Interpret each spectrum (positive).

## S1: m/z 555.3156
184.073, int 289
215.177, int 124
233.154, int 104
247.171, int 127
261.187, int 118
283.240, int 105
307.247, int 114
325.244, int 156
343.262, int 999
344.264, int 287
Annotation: [M+H]+ of C29H46O10; probably CC(CC(=O)O)C1CCC2C3C(O)CC4CC(OC5OC(C(=O)O)C(O)C(O)C5O)CCC4(C)C3CCC12C or a near isomer. A better scan would help confirm this. tR 4.7 min.
Possible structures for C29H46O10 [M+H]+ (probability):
- 0.40 CC(CC(=O)O)C1CCC2C3C(O)CC4CC(OC5OC(C(=O)O)C(O)C(O)C5O)CCC4(C)C3CCC12C
- 0.05 CC(CC(=O)OC1OC(C(=O)O)C(O)C(O)C1O)C1CCC2C3C(O)CC4CC(O)CCC4(C)C3CCC12C
- 0.05 CC(CC(=O)O)C1CCC2C3CCC4CC(OC5OC(C(=O)O)C(O)C(O)C5O)CCC4(C)C3CC(O)C12C (in silico)
- 0.50 not listed
Fragment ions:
- 215.177: C16H23+
- 233.154: C15H21O2+
- 247.171: C16H23O2+
- 283.240: C21H31+
- 307.247: C16H35O5+
- 343.262: C23H35O2+

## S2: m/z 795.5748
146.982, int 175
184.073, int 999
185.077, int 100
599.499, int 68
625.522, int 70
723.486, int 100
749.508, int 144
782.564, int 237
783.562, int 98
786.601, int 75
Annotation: Ion formula probably C45H81NO8P+. tR 8.0 min.

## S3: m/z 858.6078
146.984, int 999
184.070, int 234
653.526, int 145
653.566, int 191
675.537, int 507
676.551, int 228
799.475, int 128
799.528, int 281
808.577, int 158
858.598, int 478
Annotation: Ion formula probably C47H91KNNaO6P+. This ion alone may not settle the call. tR 8.4 min.

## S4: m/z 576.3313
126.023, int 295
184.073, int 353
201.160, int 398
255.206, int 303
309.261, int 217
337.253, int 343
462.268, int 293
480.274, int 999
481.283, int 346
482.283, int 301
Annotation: No formula scored well. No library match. tR 4.3 min.

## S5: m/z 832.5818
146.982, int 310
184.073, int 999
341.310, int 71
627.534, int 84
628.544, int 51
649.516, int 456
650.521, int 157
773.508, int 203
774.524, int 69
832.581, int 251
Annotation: Ion formula probably C46H84NNaO8P+. tR 7.2 min.
Fragment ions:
- 146.982: C2H5NaO4P+
- 773.508: C43H75NaO8P+
- 832.581: precursor

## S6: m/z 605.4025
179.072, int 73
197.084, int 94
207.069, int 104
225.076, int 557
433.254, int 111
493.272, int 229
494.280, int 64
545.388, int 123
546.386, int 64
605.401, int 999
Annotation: Ion formula probably C33H58NaO8+. tR 8.6 min.
Fragment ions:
- 225.076: C11H13O5+
- 433.254: C23H38NaO6+
- 493.272: C25H42NaO8+
- 545.388: C33H53O6+
- 605.401: precursor

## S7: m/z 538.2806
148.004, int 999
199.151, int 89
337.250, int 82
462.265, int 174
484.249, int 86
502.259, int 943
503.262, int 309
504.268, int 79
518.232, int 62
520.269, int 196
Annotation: Likely formula C26H45NO7S ([M+Na]+, ion C26H45NNaO7S+). Class: Steroids and steroid derivatives. tR 4.4 min.
Possible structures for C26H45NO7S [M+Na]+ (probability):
- 0.30 taurohyocholic acid, CC(CCC(=O)NCCS(=O)(=O)O)C1CCC2C3C(O)C(O)C4CC(O)CCC4(C)C3CCC12C
- 0.04 CC(CCC(=O)NCCS(=O)(=O)O)C1CCC2C3C(O)CC4CC(O)CCC4(C)C3C(O)CC12C
- 0.04 CC(CCC(=O)NCCS(=O)(=O)O)C1CCC2C3CC(O)C4CC(O)CCC4(C)C3CC(O)C12C
- 0.62 not listed
Fragment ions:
- 199.151: C12H23S+
- 520.269: C26H43NNaO6S+

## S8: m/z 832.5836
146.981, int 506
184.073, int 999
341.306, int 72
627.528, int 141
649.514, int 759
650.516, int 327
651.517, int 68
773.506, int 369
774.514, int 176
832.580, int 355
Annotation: Ion formula probably C46H84NNaO8P+. Class: Glycerophospholipids. tR 7.6 min.
Fragment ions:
- 146.981: C2H5NaO4P+
- 341.306: C21H41O3+
- 773.506: C43H75NaO8P+
- 832.580: precursor

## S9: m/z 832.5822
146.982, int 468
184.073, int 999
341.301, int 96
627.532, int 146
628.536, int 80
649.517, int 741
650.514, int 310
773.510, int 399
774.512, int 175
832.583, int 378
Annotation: Ion formula probably C46H84NNaO8P+. tR 7.5 min.
Fragment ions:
- 146.982: C2H5NaO4P+
- 773.510: C43H75NaO8P+
- 832.583: precursor

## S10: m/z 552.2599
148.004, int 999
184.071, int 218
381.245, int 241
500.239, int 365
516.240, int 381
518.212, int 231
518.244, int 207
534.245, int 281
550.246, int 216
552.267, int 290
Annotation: Ion formula probably C26H43NNaO8S+. tR 3.8 min.
Fragment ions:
- 534.245: C26H41NNaO7S+

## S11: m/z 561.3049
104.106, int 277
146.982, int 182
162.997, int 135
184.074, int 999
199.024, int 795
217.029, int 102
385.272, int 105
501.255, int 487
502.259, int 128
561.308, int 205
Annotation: Losses from the precursor: C6H8O6 to 385.272. Low-mass fragments fit 104.106 C5H14NO+. Possible markers: 104.106 (choline). No formula scored well. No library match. tR 5.1 min.

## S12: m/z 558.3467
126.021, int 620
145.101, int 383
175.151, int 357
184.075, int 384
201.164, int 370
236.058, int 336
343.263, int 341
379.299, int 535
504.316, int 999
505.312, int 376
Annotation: Losses from the precursor: 3 H2O to 504.316. No formula scored well. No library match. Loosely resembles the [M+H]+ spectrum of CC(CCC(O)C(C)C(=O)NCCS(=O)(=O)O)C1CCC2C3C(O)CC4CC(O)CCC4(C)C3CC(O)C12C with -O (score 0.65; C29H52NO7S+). tR 5.0 min.

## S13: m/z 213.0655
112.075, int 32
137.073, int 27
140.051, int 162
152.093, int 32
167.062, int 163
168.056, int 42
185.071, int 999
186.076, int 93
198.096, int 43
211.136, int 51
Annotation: Likely formula C12H8N2O2 ([M+H]+, ion C12H9N2O2+). A better scan would help confirm this. tR 2.5 min.
Possible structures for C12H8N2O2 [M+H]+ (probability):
- 0.11 9H-beta-carboline-3-carboxylic acid, O=C(O)c1cc2c3ccccc3nc-2c[nH]1
- 0.04 9H-pyrido[3,4-b]indole-3-carboxylic acid, O=C(O)c1cc2c(cn1)[nH]c1ccccc12
- 0.85 not listed
Fragment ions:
- 185.071: C11H9N2O+

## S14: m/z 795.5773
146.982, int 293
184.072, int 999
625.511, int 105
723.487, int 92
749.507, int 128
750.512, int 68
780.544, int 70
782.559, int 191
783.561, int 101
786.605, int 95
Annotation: Ion formula probably C45H81NO8P+. tR 8.5 min.

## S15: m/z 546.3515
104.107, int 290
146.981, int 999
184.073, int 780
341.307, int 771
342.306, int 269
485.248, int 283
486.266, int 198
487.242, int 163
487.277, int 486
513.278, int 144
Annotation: Likely the lipid LPC 18:0 (C26H54NO7P, [M+Na]+). tR 6.3 min.
Fragment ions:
- 104.107: C5H14NO+
- 146.981: C2H5NaO4P+
- 487.277: C23H45NaO7P+

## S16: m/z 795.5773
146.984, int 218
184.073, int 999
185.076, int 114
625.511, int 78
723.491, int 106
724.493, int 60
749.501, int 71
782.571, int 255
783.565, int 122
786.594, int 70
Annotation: Ion formula probably C45H81NO8P+. tR 8.0 min.

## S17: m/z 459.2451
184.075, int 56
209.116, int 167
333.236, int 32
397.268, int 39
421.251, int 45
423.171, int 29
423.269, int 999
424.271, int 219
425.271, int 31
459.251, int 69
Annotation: Ion formula probably C23H40O7P+. A better scan would help confirm this. Some main peaks are unassigned, so the spectrum may be mixed. tR 6.2 min.

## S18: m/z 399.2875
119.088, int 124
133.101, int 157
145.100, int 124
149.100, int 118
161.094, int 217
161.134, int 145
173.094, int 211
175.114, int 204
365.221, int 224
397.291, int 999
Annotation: Ion formula probably C26H39O3+. This ion alone may not settle the call. Some main peaks are unassigned, so the spectrum may be mixed. tR 5.8 min.

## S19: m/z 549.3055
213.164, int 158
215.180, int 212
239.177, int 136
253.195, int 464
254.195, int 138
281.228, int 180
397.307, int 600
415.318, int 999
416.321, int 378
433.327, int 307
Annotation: The ion is C27H49O9S+. A better scan would help confirm this. Some main peaks are unassigned, so the spectrum may be mixed. tR 4.4 min.

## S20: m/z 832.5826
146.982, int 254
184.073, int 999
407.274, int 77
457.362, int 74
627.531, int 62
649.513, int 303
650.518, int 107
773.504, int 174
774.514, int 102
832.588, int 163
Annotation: Ion formula probably C46H84NNaO8P+. tR 7.1 min.
Fragment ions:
- 146.982: C2H5NaO4P+
- 773.504: C43H75NaO8P+
- 832.588: precursor

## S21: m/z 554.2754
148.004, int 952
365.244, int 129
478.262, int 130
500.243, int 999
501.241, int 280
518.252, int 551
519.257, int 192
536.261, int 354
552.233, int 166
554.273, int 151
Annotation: [M+Na]+ of C26H45NO8S; a weak lead is CC(CC(O)C(=O)NCCS(=O)(=O)O)C1CCC2C3C(O)CC4CC(O)CCC4(C)C3CC(O)C12C or something close to it. tR 3.9 min.
Possible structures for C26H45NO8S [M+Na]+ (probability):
- 0.39 CC(CC(O)C(=O)NCCS(=O)(=O)O)C1CCC2C3C(O)CC4CC(O)CCC4(C)C3CC(O)C12C
- 0.05 CC(CC(O)C(=O)NCCS(=O)(=O)O)C1CC(O)C2C3C(O)CC4CC(O)CCC4(C)C3CCC12C
- 0.56 not listed
Fragment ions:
- 536.261: C26H43NNaO7S+
- 554.273: precursor

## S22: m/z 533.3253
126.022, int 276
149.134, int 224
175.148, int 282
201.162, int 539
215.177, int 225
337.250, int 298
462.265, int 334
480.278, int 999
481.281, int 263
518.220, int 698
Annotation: [M+NH4]+ of C26H45NO7S; best candidate, uncertain: CC(CC(O)C(=O)NCCS(=O)(=O)O)C1CCC2C3C(O)CC4CC(O)CCC4(C)C3CCC12C. tR 4.3 min.
Possible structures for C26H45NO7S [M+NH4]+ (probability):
- 0.57 CC(CC(O)C(=O)NCCS(=O)(=O)O)C1CCC2C3C(O)CC4CC(O)CCC4(C)C3CCC12C
- 0.03 CC(O)(CCC(=O)NCCS(=O)(=O)O)C1CCC2C3C(O)CC4CC(O)CCC4(C)C3CCC21C (in silico)
- 0.40 not listed
Fragment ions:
- 126.022: C2H8NO3S+
- 149.134: C11H17+
- 175.148: C13H19+
- 201.162: C15H21+
- 215.177: C16H23+
- 462.265: C26H40NO4S+
- 480.278: C26H42NO5S+

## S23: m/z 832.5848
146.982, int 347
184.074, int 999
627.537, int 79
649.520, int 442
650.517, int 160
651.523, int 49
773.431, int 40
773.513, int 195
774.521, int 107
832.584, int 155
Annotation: Ion formula probably C46H84NNaO8P+. Class: Glycerophospholipids. tR 7.2 min.
Fragment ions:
- 146.982: C2H5NaO4P+
- 773.513: C43H75NaO8P+
- 832.584: precursor

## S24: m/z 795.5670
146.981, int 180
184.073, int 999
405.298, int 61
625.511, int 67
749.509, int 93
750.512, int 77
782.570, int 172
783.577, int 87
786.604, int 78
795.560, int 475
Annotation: Ion formula probably C45H81NO8P+. tR 8.2 min.

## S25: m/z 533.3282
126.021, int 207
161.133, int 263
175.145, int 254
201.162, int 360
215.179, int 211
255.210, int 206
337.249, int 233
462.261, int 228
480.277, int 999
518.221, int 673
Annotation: [M+NH4]+ of C26H45NO7S; best candidate, uncertain: CC(CC(O)C(=O)NCCS(=O)(=O)O)C1CCC2C3C(O)CC4CC(O)CCC4(C)C3CCC12C. tR 4.3 min.
Possible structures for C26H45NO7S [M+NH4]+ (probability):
- 0.57 CC(CC(O)C(=O)NCCS(=O)(=O)O)C1CCC2C3C(O)CC4CC(O)CCC4(C)C3CCC12C
- 0.03 CC(O)(CCC(=O)NCCS(=O)(=O)O)C1CCC2C3C(O)CC4CC(O)CCC4(C)C3CCC21C (in silico)
- 0.40 not listed
Fragment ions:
- 126.021: C2H8NO3S+
- 161.133: C12H17+
- 175.145: C8H19N2O2+
- 201.162: C15H21+
- 215.179: C16H23+
- 255.210: C19H27+
- 480.277: C26H42NO5S+

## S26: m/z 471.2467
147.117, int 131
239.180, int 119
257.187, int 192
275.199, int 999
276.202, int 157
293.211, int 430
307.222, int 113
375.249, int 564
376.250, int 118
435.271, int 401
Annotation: Ion formula probably C26H40KO5+. This ion alone may not settle the call. tR 7.3 min.
Fragment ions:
- 147.117: C11H15+
- 239.180: C18H23+
- 275.199: C18H27O2+
- 293.211: C18H29O3+

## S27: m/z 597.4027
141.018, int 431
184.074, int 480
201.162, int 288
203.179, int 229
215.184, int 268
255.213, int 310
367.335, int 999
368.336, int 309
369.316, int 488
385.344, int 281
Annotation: No formula scored well. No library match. tR 5.7 min.

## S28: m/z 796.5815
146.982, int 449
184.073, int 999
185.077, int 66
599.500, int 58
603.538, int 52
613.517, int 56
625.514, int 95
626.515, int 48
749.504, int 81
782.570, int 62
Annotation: Likely formula C45H82NO8P ([M+H]+, ion C45H83NO8P+). tR 8.6 min.
Fragment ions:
- 603.538: C39H71O4+
- 613.517: C40H69O4+
- 782.570: C44H81NO8P+

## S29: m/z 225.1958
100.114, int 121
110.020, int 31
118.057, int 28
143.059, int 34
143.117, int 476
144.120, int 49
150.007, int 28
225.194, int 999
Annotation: [M+H]+ of C13H24N2O; best candidate, uncertain: Dicyclohexylurea, O=C(NC1CCCCC1)NC1CCCCC1. A better scan would help confirm this. tR 4.8 min.
Possible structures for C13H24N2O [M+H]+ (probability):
- 0.59 Dicyclohexylurea, O=C(NC1CCCCC1)NC1CCCCC1
- 0.41 not listed
Fragment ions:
- 143.117: C7H15N2O+
- 225.194: precursor

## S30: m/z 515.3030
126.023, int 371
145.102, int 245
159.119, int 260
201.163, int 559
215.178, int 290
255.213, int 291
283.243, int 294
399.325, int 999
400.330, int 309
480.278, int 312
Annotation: Ion formula probably C27H47O7S+. tR 4.8 min.
Fragment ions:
- 145.102: C11H13+
- 159.119: C9H19S+
- 201.163: C15H21+
- 215.178: C16H23+
- 399.325: C24H47O2S+

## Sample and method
Source given for the study: animalia
MS platform: maXis
Preparation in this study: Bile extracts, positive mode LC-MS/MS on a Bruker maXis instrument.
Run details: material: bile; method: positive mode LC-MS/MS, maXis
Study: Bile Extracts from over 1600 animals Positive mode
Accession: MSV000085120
